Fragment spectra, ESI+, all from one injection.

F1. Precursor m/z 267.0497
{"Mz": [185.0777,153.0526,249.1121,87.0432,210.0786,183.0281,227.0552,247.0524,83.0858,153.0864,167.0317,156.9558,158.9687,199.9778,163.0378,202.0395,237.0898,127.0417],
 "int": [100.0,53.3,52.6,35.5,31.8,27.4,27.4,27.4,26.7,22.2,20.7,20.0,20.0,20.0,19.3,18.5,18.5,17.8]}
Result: Fragments with one fitting formula: 87.0432 C4H7O2+, 83.0858 C6H11+. Observed at 1.9 min.

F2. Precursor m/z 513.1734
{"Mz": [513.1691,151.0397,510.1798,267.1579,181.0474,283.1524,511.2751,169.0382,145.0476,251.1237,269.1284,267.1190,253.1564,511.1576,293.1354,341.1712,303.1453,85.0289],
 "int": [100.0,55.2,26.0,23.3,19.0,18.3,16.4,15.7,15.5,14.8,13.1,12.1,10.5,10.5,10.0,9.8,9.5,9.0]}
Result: Unassigned. Observed at 2.7 min.

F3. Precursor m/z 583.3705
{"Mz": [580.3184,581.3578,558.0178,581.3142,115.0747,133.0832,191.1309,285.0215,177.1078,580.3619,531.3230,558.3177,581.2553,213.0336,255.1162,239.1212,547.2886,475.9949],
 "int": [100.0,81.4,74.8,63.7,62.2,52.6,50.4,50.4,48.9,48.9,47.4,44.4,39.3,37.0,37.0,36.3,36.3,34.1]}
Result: Fragments with one fitting formula: 115.0747 C6H11O2+. Observed at 4.4 min.

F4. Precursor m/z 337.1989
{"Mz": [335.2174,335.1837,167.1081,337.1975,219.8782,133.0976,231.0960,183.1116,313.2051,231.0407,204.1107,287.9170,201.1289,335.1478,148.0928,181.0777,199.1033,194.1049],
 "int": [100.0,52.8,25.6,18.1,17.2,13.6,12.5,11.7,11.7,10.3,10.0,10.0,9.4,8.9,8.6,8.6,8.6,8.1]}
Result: Best ion formula, uncertain: C17H30NaO5+. This spectrum alone may not be enough to confirm it. Observed at 4.5 min.

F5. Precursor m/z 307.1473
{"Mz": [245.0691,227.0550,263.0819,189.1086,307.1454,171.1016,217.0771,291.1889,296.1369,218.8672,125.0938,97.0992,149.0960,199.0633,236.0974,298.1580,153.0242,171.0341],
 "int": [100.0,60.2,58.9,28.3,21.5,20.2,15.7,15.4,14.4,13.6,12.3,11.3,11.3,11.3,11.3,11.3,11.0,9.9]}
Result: Fragments with one fitting formula: 149.0960 C10H13O+. Observed at 5.0 min.

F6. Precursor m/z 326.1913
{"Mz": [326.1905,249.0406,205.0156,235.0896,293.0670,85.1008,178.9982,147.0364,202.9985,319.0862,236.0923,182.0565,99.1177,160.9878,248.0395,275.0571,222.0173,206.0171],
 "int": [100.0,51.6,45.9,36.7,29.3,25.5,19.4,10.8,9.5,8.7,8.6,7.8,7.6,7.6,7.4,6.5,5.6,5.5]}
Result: Fragments with one fitting formula: 85.1008 C6H13+. Observed at 6.6 min.

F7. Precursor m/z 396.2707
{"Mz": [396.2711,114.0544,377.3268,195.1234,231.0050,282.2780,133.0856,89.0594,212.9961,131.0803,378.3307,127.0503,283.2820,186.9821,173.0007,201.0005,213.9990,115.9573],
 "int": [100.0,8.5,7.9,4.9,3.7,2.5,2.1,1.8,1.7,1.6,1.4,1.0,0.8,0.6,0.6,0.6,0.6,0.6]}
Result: Fragments with one fitting formula: 133.0856 C6H13O3+, 131.0803 C5H11N2O2+, 114.0544 C5H8NO2+, 89.0594 C4H9O2+. Possible markers: 133.0856 (polyethylene glycol unit), 89.0594 (polyethylene glycol unit). Observed at 6.7 min.

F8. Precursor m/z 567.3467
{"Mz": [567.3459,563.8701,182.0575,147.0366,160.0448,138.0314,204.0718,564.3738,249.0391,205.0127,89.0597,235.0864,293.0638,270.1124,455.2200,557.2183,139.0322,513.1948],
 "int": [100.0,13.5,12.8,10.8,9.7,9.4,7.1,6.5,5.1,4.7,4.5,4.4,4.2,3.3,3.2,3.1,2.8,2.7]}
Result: Fragments with one fitting formula: 89.0597 C4H9O2+. Possible markers: 89.0597 (polyethylene glycol unit). Observed at 7.5 min.
